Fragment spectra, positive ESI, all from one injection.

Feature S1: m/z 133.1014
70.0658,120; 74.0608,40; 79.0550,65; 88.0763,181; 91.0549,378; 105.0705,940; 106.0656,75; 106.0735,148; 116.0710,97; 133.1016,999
Losses from the precursor: C2H4 to 105.0705, C3H6 to 91.0549. By mass alone: 105.0705 C8H9+, 91.0549 C7H7+, 79.0550 C6H7+. Often a marker: 91.0549 (benzyl or tropylium); isomers are possible. RT 875 s.

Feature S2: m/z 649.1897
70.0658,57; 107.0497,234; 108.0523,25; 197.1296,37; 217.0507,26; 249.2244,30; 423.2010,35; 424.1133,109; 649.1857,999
By mass alone: 107.0497 C7H7O+, 70.0658 C4H8N+. Often a marker: 70.0658 (proline immonium); isomers are possible. RT 865 s.

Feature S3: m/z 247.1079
93.0706,515 [C7H9+]; 105.0703,488 [C8H9+]; 121.0292,999 [C7H5O2+]; 131.0860,711 [C10H11+]; 145.1012,492 [C11H13+]; 159.0919,764 [C10H11N2+]; 187.0753,540 [C12H11O2+]; 187.1481,867; 188.0698,572; 217.0866,839
Tentative composition C13H15N2O3+. RT 878 s.

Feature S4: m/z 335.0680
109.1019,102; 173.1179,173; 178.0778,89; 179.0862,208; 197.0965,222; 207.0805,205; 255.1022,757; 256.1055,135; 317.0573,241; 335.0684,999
Losses from the precursor: H2O to 317.0573, HPO3 to 255.1022. By mass alone: 109.1019 C8H13+. RT 843 s.

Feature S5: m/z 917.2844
137.0597,144 [C8H9O2+]; 145.0286,181 [C9H5O2+]; 159.0423,36 [C8H8NaO2+]; 177.0552,266 [C10H9O3+]; 234.9967,28; 247.0581,183 [C11H12NaO5+]; 315.7448,29; 557.1627,207; 597.5369,35; 917.2822,999 [C45H50NaO19+ (precursor)]
Ion C45H50NaO19+, likely [M+Na]+ of C45H50O19; structure open. Another ion of the same compound would help confirm this. RT 875 s.

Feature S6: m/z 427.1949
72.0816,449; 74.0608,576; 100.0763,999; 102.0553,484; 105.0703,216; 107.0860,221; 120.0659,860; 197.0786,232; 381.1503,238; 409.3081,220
By mass alone: 120.0659 C4H10NO3+, 107.0860 C8H11+, 105.0703 C8H9+, 102.0553 C4H8NO2+, 100.0763 C5H10NO+, 74.0608 C3H8NO+. RT 887 s.

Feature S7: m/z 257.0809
67.0549,159 [C5H7+]; 81.0704,160; 86.0608,413; 95.0860,146; 131.0857,160; 169.0650,146 [C12H9O+]; 197.0600,679 [C13H9O2+]; 225.0551,471 [C14H9O3+]; 229.0865,343 [C14H13O3+]; 257.0813,999 [C15H13O4+ (precursor)]
Tentative composition C15H13O4+. RT 879 s.

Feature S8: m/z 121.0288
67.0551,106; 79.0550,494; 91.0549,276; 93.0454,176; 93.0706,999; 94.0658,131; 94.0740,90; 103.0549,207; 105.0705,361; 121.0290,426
The ion is C7H5O2+. Much of the strong signal is not assigned to this ion. RT 873 s.

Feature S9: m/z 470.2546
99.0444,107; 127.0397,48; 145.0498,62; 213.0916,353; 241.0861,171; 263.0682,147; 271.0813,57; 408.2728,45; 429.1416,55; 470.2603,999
By mass alone: 127.0397 C6H7O3+, 99.0444 C5H7O2+. RT 848 s.

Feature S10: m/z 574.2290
69.0704,95 [C5H9+]; 81.0705,280 [C6H9+]; 95.0858,92 [C7H11+]; 107.0862,121 [C8H11+]; 137.0600,999 [C8H9O2+]; 271.0970,427 [C16H15O4+]; 277.2163,236; 295.2267,258; 433.1490,337; 539.2809,213
Ion C29H36NO11+, likely [M+NH4]+ of C29H32O11; structure open. This scan alone may not settle the call. RT 878 s.

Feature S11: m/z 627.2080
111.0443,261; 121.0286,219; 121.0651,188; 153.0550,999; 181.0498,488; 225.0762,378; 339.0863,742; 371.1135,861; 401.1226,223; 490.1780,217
By mass alone: 153.0550 C8H9O3+, 121.0651 C8H9O+, 121.0286 C7H5O2+, 111.0443 C6H7O2+. RT 865 s.

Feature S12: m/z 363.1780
60.0452,13; 67.0550,13 [C5H7+]; 90.0556,11; 95.0863,29 [C7H11+]; 106.0505,35; 107.0863,11 [C8H11+]; 161.0580,29 [C8H10NaO2+]; 253.1050,132 [C11H18NaO5+]; 254.1073,11; 363.1787,999 [C18H28NaO6+ (precursor)]
Tentative composition C18H28NaO6+. RT 855 s.

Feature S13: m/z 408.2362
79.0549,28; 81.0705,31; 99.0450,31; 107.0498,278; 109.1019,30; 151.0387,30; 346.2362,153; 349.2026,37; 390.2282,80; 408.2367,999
Tentative formulas, best first: C20H35NNaO6+ 0.62. The first would be C20H35NO6 as [M+Na]+. Under C20H35NNaO6+: peaks explained: 349.2026 C20H29O5+, 346.2362 C19H33NNaO3+, 151.0387 C8H7O3+, 109.1019 C8H13+, 107.0498 C7H7O+, 99.0450 C5H7O2+, 81.0705 C6H9+, 79.0549 C6H7+. RT 890 s.

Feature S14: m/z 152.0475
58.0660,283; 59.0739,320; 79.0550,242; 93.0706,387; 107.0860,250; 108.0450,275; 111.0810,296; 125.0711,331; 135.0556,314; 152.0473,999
Tentative composition C6H11KNO+. Another ion of the same compound would help confirm this. RT 888 s.

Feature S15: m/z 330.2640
67.0549,168 [C5H7+]; 81.0707,242 [C6H9+]; 95.0863,193 [C7H11+]; 98.9848,999; 176.9894,164; 277.2164,196 [C18H29O2+]; 295.2265,199; 312.2543,595 [C18H34NO3+]; 315.0872,186; 330.2645,408 [C18H36NO4+ (precursor)]
The ion is C18H36NO4+. RT 847 s.

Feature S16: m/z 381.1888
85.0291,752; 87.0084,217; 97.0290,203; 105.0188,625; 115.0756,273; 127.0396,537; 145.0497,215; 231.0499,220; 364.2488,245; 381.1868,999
By mass alone: 127.0396 C6H7O3+, 115.0756 C6H11O2+, 105.0188 C3H5O4+, 97.0290 C5H5O2+, 87.0084 C3H3O3+, 85.0291 C4H5O2+. RT 844 s.

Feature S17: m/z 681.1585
53.9682,56; 107.0493,153 [C7H7O+]; 137.0599,999 [C8H9O2+]; 138.0634,102; 151.0393,116 [C8H7O3+]; 205.0474,435 [C6H14KO5+]; 306.0482,97; 380.1340,132; 570.4993,82
Ion C32H34KO14+, likely [M+K]+ of C32H34O14; structure open. Another ion of the same compound would help confirm this. RT 873 s.

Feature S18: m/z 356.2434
60.0453,533 [C2H6NO+]; 73.0293,999 [C3H5O2+]; 81.0705,348 [C6H9+]; 93.0705,268 [C7H9+]; 95.0861,347 [C7H11+]; 106.0507,635 [C3H8NO3+]; 137.0599,347 [C8H9O2+]; 283.1755,280; 338.2337,275 [C19H32NO4+]; 356.2428,919 [C19H34NO5+ (precursor)]
Ion C19H34NO5+, likely [M+H]+ of C19H33NO5; structure open. Class: Carboxylic acids and derivatives. RT 890 s.

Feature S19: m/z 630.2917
81.0704,243 [C6H9+]; 83.0862,149 [C6H11+]; 85.0288,169 [C4H5O2+]; 95.0861,422 [C7H11+]; 97.1017,90 [C7H13+]; 109.1016,268 [C8H13+]; 207.2111,148 [C15H27+]; 225.2212,469; 271.2272,999 [C16H31O3+]; 289.2373,199
Tentative composition C33H44NO11+. RT 882 s.

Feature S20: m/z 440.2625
81.0704,12 [C6H9+]; 128.0321,38 [C3H7NNaO3+]; 151.0394,13 [C8H7O3+]; 335.2199,96 [C18H32NaO4+]; 353.2293,34; 369.2229,11; 378.2641,56 [C20H37NNaO4+]; 422.2517,103; 423.2509,14; 440.2642,999 [C21H39NNaO7+ (precursor)]
Ion C21H39NNaO7+, likely [M+Na]+ of C21H39NO7; structure open. RT 850 s.

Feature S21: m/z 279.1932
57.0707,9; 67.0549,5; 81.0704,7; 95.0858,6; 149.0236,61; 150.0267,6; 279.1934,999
By mass alone: 95.0858 C7H11+, 81.0704 C6H9+, 67.0549 C5H7+. RT 845 s.

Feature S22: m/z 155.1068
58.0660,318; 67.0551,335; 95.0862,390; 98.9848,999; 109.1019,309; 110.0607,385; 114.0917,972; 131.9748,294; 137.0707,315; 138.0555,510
Ion C9H15O2+, likely [M+H]+ of C9H14O2; structure open. Much of the strong signal is not assigned to this ion. RT 888 s.

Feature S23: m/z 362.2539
60.0452,395; 67.0549,366 [C5H7+]; 81.0704,333 [C6H9+]; 91.0547,145 [C7H7+]; 95.0860,280 [C7H11+]; 106.0504,999; 107.0860,223 [C8H11+]; 167.0709,433 [C9H11O3+]; 291.1983,205; 326.2331,132 [C18H32NO4+]
Tentative composition C18H36NO6+. The call may need more than this one scan. RT 847 s.

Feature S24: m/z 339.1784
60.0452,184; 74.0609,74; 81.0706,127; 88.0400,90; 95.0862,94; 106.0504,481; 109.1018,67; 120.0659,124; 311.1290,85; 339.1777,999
By mass alone: 120.0659 C4H10NO3+, 109.1018 C8H13+, 106.0504 C3H8NO3+, 95.0862 C7H11+, 88.0400 C3H6NO2+, 81.0706 C6H9+. RT 847 s.

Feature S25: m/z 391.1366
57.0708,13 [C4H9+]; 71.0863,21 [C5H11+]; 149.0237,160 [C8H5O3+]; 167.0341,22 [C8H7O4+]; 186.0656,8; 227.0528,11 [C8H12NaO6+]; 391.1373,999 [C18H24NaO8+ (precursor)]
Ion C18H24NaO8+, likely [M+Na]+ of C18H24O8; structure open. Another ion of the same compound would help confirm this. RT 867 s.

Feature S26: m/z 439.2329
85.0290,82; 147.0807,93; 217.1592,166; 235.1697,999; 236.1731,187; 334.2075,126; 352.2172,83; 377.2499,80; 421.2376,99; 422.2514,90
By mass alone: 147.0807 C10H11O+, 85.0290 C4H5O2+. RT 878 s.

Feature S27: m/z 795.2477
107.0498,62 [C7H7O+]; 137.0600,217 [C8H9O2+]; 175.0399,53 [C10H7O3+]; 177.0545,188 [C10H9O3+]; 207.0658,164 [C11H11O4+]; 247.0574,158; 391.2066,56 [C29H27O+]; 435.1264,316; 465.1350,155; 795.2471,999 [C38H44NaO17+ (precursor)]
Ion C38H44NaO17+, likely [M+Na]+ of C38H44O17; structure open. RT 857 s.

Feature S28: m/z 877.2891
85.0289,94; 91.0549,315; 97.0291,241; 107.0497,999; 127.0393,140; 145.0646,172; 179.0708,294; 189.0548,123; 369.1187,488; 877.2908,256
By mass alone: 127.0393 C6H7O3+, 107.0497 C7H7O+, 97.0291 C5H5O2+, 91.0549 C7H7+, 85.0289 C4H5O2+. Often a marker: 91.0549 (benzyl or tropylium); isomers are possible. RT 866 s.

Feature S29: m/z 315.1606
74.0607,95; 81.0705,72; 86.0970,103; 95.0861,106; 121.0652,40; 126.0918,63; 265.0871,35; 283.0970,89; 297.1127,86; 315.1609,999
By mass alone: 121.0652 C8H9O+, 95.0861 C7H11+, 86.0970 C5H12N+, 81.0705 C6H9+, 74.0607 C3H8NO+. Often a marker: 86.0970 (leucine or isoleucine immonium); isomers are possible. RT 865 s.

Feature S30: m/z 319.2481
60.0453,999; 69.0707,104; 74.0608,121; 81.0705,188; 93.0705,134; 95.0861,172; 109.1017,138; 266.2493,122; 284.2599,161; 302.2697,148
By mass alone: 109.1017 C8H13+, 95.0861 C7H11+, 93.0705 C7H9+, 81.0705 C6H9+. RT 852 s.

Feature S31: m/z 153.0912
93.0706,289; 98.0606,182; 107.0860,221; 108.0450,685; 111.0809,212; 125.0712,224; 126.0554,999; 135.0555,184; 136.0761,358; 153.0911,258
Ion C9H13O2+, likely [M+H]+ of C9H12O2; structure open. Much of the strong signal is not assigned to this ion. RT 889 s.

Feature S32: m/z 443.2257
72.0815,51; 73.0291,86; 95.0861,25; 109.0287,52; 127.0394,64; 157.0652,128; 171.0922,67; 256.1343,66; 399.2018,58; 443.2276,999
By mass alone: 171.0922 C11H11N2+, 127.0394 C6H7O3+, 109.0287 C6H5O2+, 95.0861 C7H11+, 73.0291 C3H5O2+, 72.0815 C4H10N+. Tentative formulas, best first: C18H31N6O7+ 0.10. RT 844 s.

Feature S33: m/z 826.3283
107.0497,645 [C7H7O+]; 108.0532,172; 225.0905,55; 243.1022,999 [C15H15O3+]; 244.1051,140; 247.0582,450; 248.0616,168; 423.1602,74 [C28H23O4+]; 558.1622,85 [C27H28NO12+]
Ion C42H52NO16+, likely [2M+NH4]+ of C21H24O8; structure open. Another ion of the same compound would help confirm this. RT 855 s.

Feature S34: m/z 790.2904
137.0600,999 [C8H9O2+]; 138.0626,48; 147.0448,49 [C9H7O2+]; 175.0383,65; 177.0554,159 [C10H9O3+]; 189.0532,160; 207.0653,462 [C11H11O4+]; 247.0579,221; 249.0750,47; 281.1025,211 [C14H17O6+]
Ion C38H48NO17+, likely [M+NH4]+ of C38H44O17; structure open. Another ion of the same compound would help confirm this. RT 857 s.

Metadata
Organism: Cyrtopodium glutiniferum
Mass spectrometer: Q Exactive Plus
Preparation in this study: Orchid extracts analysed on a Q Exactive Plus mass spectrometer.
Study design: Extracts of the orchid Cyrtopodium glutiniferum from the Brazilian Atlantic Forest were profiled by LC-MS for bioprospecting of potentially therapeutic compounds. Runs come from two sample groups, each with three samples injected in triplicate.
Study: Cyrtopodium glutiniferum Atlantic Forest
